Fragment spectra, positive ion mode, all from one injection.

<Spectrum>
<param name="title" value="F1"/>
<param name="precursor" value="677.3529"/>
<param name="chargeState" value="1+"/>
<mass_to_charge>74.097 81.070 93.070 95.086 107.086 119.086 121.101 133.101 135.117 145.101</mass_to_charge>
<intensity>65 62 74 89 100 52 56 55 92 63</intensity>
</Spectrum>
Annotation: Fragments with one fitting formula: 119.086 C9H11+, 107.086 C8H11+, 95.086 C7H11+, 93.070 C7H9+, 81.070 C6H9+. Formula: undetermined. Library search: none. Elutes at 6.5 min.

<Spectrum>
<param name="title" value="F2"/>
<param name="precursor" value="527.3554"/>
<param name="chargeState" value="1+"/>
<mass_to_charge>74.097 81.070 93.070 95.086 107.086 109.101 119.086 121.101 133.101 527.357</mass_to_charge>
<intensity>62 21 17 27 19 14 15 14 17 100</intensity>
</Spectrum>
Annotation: Fragments with one fitting formula: 119.086 C9H11+, 109.101 C8H13+, 107.086 C8H11+, 95.086 C7H11+, 93.070 C7H9+, 74.097 C4H12N+. Formula: undetermined. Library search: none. Elutes at 6.5 min.

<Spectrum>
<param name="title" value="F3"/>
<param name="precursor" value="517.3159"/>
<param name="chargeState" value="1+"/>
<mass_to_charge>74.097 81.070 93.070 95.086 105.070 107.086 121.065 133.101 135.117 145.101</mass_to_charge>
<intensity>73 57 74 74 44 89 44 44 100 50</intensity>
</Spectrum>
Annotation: Tentative composition C30H45O7+. Elutes at 6.5 min.
Peaks: 81.070 = C6H9+ | 93.070 = C7H9+ | 95.086 = C7H11+ | 105.070 = C8H9+ | 107.086 = C8H11+ | 121.065 = C8H9O+

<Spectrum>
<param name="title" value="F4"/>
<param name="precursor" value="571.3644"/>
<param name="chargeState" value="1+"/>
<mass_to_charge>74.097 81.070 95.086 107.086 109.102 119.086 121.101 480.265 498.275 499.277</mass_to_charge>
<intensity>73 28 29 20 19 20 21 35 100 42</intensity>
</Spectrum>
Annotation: Fragments with one fitting formula: 119.086 C9H11+, 109.102 C8H13+, 107.086 C8H11+, 95.086 C7H11+. Formula: undetermined. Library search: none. Elutes at 6.6 min.

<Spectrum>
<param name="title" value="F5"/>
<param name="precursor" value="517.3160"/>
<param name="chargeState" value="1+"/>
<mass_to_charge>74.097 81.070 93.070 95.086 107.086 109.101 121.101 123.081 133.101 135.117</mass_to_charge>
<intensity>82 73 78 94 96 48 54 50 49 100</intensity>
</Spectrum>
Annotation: Tentative composition C30H45O7+. Elutes at 6.4 min.
Peaks: 81.070 = C6H9+ | 93.070 = C7H9+ | 95.086 = C7H11+ | 107.086 = C8H11+ | 109.101 = C8H13+ | 123.081 = C8H11O+

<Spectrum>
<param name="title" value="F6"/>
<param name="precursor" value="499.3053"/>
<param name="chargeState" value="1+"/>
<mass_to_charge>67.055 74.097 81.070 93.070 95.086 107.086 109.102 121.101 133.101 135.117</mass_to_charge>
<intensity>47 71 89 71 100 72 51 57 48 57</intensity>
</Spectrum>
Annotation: Tentative composition C30H43O6+. Elutes at 6.5 min.
Peaks: 67.055 = C5H7+ | 81.070 = C6H9+ | 93.070 = C7H9+ | 95.086 = C7H11+ | 107.086 = C8H11+ | 109.102 = C8H13+

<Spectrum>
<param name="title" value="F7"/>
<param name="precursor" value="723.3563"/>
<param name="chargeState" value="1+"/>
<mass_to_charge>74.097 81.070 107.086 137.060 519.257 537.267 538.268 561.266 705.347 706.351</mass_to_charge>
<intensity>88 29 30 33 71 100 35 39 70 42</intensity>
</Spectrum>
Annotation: Neutral losses: H2O to 705.347. Fragments with one fitting formula: 137.060 C8H9O2+, 107.086 C8H11+, 81.070 C6H9+. Formula: undetermined. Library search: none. Elutes at 6.5 min.

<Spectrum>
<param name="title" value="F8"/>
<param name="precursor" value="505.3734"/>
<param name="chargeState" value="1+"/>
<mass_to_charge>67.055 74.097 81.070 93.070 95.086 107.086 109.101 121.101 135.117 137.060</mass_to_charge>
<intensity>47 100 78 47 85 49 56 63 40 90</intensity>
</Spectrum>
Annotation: Fragments with one fitting formula: 109.101 C8H13+, 107.086 C8H11+, 95.086 C7H11+, 93.070 C7H9+, 81.070 C6H9+. Formula: undetermined. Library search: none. Elutes at 6.5 min.

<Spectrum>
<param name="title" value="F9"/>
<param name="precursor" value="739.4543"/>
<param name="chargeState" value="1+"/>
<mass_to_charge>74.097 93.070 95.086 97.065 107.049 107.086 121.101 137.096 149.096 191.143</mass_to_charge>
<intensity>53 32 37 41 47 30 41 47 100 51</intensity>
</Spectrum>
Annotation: Fragments with one fitting formula: 149.096 C10H13O+, 137.096 C9H13O+, 107.086 C8H11+, 107.049 C7H7O+, 97.065 C6H9O+, 95.086 C7H11+, 93.070 C7H9+. Formula: undetermined. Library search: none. Elutes at 6.5 min.

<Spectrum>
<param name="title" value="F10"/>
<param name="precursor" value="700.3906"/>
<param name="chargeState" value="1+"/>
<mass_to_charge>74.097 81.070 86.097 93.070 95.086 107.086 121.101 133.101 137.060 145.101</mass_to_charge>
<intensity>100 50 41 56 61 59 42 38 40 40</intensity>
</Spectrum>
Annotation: Tentative composition C35H58NO13+. Elutes at 6.5 min.
Peaks: 81.070 = C6H9+ | 93.070 = C7H9+ | 95.086 = C7H11+ | 107.086 = C8H11+ | 137.060 = C8H9O2+

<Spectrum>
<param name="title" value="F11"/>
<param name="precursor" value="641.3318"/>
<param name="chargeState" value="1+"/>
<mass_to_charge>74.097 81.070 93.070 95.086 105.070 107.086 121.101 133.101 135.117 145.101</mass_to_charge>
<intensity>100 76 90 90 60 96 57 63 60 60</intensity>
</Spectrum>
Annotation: Fragments with one fitting formula: 107.086 C8H11+, 105.070 C8H9+, 95.086 C7H11+, 93.070 C7H9+, 81.070 C6H9+. Formula: undetermined. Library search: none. Elutes at 6.6 min.

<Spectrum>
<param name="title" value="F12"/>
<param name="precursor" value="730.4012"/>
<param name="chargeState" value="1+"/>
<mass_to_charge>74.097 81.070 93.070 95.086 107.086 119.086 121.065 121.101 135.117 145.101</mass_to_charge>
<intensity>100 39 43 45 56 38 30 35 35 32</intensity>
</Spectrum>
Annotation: Tentative composition C36H60NO14+. Elutes at 6.5 min.
Peaks: 81.070 = C6H9+ | 93.070 = C7H9+ | 95.086 = C7H11+ | 107.086 = C8H11+ | 119.086 = C9H11+ | 121.065 = C8H9O+

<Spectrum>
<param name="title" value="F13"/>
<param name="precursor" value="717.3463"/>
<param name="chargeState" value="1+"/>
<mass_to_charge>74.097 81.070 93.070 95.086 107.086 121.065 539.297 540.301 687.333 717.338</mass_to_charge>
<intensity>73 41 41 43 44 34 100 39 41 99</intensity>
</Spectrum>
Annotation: Fragments with one fitting formula: 121.065 C8H9O+, 107.086 C8H11+, 95.086 C7H11+, 93.070 C7H9+, 81.070 C6H9+. Formula: undetermined. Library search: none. Elutes at 6.5 min.

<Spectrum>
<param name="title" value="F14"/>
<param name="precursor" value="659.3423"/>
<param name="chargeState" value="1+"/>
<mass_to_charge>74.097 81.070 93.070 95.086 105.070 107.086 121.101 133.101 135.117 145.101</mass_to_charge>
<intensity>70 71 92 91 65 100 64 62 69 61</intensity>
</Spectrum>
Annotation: Fragments with one fitting formula: 107.086 C8H11+, 105.070 C8H9+, 95.086 C7H11+, 93.070 C7H9+. Formula: undetermined. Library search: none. Elutes at 6.4 min.

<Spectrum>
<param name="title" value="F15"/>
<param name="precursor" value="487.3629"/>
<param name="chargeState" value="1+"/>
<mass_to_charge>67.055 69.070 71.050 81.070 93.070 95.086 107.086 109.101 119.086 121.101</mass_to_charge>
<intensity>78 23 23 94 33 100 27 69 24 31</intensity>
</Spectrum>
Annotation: Fragments with one fitting formula: 119.086 C9H11+, 109.101 C8H13+, 107.086 C8H11+, 95.086 C7H11+, 93.070 C7H9+, 81.070 C6H9+. Formula: undetermined. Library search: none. Elutes at 6.5 min.

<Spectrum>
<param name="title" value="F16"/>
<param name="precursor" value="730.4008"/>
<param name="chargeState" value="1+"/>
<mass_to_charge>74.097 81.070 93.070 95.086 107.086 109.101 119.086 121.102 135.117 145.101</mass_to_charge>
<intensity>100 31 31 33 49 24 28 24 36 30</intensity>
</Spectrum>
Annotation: Tentative composition C36H60NO14+. Elutes at 6.4 min.
Peaks: 81.070 = C6H9+ | 93.070 = C7H9+ | 95.086 = C7H11+ | 107.086 = C8H11+ | 109.101 = C8H13+ | 119.086 = C9H11+

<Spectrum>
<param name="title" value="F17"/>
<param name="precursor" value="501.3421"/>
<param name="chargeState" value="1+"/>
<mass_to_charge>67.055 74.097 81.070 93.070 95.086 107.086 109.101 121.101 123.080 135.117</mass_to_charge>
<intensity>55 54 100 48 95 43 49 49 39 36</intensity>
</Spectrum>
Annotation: Fragments with one fitting formula: 123.080 C8H11O+, 109.101 C8H13+, 107.086 C8H11+, 95.086 C7H11+, 93.070 C7H9+, 81.070 C6H9+. Formula: undetermined. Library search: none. Elutes at 6.5 min.

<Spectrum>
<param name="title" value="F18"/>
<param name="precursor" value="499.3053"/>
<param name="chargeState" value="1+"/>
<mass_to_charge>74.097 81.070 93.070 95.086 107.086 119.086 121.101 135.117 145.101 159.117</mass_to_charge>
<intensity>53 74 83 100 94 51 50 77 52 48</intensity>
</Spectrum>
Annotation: Tentative composition C30H43O6+. Elutes at 6.6 min.
Peaks: 81.070 = C6H9+ | 93.070 = C7H9+ | 95.086 = C7H11+ | 107.086 = C8H11+ | 119.086 = C9H11+

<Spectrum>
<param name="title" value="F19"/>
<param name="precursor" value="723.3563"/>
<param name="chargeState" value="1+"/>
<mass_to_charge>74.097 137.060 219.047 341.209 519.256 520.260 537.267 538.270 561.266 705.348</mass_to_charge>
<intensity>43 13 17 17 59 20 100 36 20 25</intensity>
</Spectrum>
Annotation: Neutral losses: H2O to 705.348. Fragments with one fitting formula: 137.060 C8H9O2+. Formula: undetermined. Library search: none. Elutes at 6.5 min.

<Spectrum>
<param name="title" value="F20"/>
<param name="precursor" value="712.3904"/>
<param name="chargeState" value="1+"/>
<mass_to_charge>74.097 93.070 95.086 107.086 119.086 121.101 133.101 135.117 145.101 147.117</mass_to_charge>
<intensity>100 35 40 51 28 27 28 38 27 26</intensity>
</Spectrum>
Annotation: Tentative composition C36H58NO13+. Elutes at 6.5 min.
Peaks: 93.070 = C7H9+ | 95.086 = C7H11+ | 107.086 = C8H11+ | 119.086 = C9H11+

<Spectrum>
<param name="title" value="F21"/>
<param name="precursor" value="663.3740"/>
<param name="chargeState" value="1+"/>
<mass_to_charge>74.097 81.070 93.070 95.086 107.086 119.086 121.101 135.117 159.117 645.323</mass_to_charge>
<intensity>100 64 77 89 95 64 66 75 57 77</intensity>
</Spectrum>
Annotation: Fragments with one fitting formula: 119.086 C9H11+, 107.086 C8H11+, 95.086 C7H11+, 93.070 C7H9+. Formula: undetermined. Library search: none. Elutes at 6.5 min.

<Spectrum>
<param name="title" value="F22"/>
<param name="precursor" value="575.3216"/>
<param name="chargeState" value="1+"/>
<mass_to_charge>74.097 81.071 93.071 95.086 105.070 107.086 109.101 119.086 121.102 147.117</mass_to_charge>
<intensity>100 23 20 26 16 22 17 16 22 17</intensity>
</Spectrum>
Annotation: Fragments with one fitting formula: 119.086 C9H11+, 109.101 C8H13+, 107.086 C8H11+, 105.070 C8H9+, 95.086 C7H11+. Formula: undetermined. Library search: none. Elutes at 6.6 min.

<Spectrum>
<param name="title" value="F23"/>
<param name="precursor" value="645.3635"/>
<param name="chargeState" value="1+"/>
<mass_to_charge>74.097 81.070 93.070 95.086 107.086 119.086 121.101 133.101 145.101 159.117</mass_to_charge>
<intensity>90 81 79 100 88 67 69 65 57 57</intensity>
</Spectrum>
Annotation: Fragments with one fitting formula: 119.086 C9H11+, 107.086 C8H11+, 95.086 C7H11+, 93.070 C7H9+. Formula: undetermined. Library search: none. Elutes at 6.5 min.

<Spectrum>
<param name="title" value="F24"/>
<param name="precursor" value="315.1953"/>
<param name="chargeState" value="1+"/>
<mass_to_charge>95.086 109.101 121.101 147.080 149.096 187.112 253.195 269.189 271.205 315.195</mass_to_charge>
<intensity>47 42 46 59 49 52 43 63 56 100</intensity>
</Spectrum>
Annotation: Tentatively CC(C)c1ccc2c(c1)C(=O)CC1C(C)(C(=O)O)CCCC21C or a related isomer (C20H26O3, [M+H]+). Elutes at 6.6 min.
Peaks: 95.086 = C7H11+ | 109.101 = C8H13+ | 147.080 = C10H11O+ | 149.096 = C10H13O+ | 187.112 = C13H15O+ | 253.195 = C19H25+ loss of CH2O3 | 269.189 = C19H25O+ loss of CH2O2 | 271.205 = C19H27O+ loss of CO2 | 315.195 = C20H27O3+ precursor
Chance of each structure for C20H26O3 [M+H]+: CC(C)c1ccc2c(c1)C(=O)CC1C(C)(C(=O)O)CCCC21C: 0.13 | CC(C)c1ccc2c(c1)C(=O)CC1C(C)(OC=O)CCCC21C: 0.05 | C=C(CO)c1ccc2c(c1)CCC1C(C)(C(=O)O)CCCC21C: 0.05 | something else: 0.77

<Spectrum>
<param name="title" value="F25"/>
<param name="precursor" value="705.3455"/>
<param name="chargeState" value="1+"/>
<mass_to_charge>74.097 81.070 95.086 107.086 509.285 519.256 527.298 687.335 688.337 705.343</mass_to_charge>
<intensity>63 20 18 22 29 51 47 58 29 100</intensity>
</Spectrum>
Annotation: Fragments with one fitting formula: 107.086 C8H11+, 95.086 C7H11+. Formula: undetermined. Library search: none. Elutes at 6.4 min.

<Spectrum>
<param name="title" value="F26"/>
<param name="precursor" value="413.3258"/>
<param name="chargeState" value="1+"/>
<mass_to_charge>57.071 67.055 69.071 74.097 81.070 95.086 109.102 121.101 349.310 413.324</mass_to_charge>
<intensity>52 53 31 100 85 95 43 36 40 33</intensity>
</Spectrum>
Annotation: Likely formula C24H44O5 ([M+H]+, ion C24H45O5+). Elutes at 6.6 min.
Peaks: 57.071 = C4H9+ | 67.055 = C5H7+ | 69.071 = C5H9+ | 81.070 = C6H9+ | 95.086 = C7H11+ | 109.102 = C8H13+ | 349.310 = C23H41O2+ loss of CH2O2 + H2O | 413.324 = C24H45O5+ precursor

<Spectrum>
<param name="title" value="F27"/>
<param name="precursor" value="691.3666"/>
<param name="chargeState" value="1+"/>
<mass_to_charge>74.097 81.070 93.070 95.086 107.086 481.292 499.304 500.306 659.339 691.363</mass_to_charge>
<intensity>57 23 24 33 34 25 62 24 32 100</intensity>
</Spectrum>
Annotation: Fragments with one fitting formula: 107.086 C8H11+, 95.086 C7H11+, 93.070 C7H9+, 81.070 C6H9+, 74.097 C4H12N+. Formula: undetermined. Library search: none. Elutes at 6.5 min.

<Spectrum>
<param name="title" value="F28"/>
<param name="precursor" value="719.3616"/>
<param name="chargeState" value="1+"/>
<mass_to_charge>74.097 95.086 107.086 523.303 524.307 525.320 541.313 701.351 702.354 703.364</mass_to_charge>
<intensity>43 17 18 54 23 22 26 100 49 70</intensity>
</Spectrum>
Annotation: Fragments with one fitting formula: 107.086 C8H11+, 95.086 C7H11+. Formula: undetermined. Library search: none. Elutes at 6.6 min.

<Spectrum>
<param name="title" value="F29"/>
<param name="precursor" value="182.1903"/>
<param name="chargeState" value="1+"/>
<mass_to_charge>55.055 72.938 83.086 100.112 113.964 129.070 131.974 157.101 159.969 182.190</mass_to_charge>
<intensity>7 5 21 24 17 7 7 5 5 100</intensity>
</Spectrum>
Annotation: Ion formula C12H24N+; adduct and structure open. Elutes at 6.6 min.

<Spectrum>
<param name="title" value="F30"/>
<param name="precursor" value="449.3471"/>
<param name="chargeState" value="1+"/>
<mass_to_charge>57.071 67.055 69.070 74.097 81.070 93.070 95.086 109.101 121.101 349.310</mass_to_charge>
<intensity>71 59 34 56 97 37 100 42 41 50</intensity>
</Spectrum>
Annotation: Fragments with one fitting formula: 109.101 C8H13+, 95.086 C7H11+, 93.070 C7H9+, 81.070 C6H9+. Formula: undetermined. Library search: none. Elutes at 6.6 min.

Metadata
Source given for the study: environmental samples
Mass spectrometer: Q Exactive HF
Preparation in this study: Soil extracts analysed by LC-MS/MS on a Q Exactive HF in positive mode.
Setting: forest
Method: positive mode LC-MS/MS, Q Exactive HF
Material: forest soil
Data set: Tuebingen Forest Soil Meta-Metabolome
Repository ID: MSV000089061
